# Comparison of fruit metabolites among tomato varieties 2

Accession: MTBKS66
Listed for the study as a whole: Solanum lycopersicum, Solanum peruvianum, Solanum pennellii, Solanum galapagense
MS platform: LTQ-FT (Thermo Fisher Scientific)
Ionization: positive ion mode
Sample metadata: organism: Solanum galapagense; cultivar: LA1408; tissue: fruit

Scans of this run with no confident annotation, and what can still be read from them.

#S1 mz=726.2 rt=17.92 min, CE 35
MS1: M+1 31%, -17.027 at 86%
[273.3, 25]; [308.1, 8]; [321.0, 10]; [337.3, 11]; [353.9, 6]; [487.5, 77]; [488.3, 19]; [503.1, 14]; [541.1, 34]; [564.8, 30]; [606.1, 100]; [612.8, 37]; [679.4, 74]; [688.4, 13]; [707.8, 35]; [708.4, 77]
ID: Ion formula C32H40NO18+; adduct and structure open. This ion alone may not settle the call.

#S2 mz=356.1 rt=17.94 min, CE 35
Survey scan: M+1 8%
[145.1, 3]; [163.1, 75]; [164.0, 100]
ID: Ion formula C16H19O9+; adduct and structure open. The selected precursor is its M+1 isotope peak.

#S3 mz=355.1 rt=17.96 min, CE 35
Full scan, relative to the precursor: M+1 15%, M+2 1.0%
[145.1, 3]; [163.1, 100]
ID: Ion formula C16H19O9+; adduct and structure open. A better scan would help confirm this.

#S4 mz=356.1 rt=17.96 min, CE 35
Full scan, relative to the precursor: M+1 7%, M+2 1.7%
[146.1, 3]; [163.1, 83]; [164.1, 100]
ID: [M+H]+ of C16H18O9; probably Chlorogenic Acid, O=C(C=Cc1ccc(O)c(O)c1)OC1CC(O)(C(=O)O)CC(O)C1O or a near isomer. The selected precursor is its M+1 isotope peak.

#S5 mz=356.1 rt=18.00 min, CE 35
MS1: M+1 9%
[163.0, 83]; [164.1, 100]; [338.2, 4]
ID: Ion formula C16H19O9+; adduct and structure open. The selected precursor is its M+1 isotope peak.

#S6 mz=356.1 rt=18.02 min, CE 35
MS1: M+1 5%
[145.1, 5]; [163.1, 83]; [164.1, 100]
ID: Ion formula C16H19O9+; adduct and structure open. The selected precursor is its M+1 isotope peak.

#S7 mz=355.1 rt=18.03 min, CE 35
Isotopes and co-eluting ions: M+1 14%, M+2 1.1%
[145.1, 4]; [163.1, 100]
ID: Ion formula C16H19O9+; adduct and structure open. A better scan would help confirm this.

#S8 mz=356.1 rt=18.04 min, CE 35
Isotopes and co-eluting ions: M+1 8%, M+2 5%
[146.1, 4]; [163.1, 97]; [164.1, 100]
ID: Ion formula C16H19O9+; adduct and structure open. The selected precursor is its M+1 isotope peak.
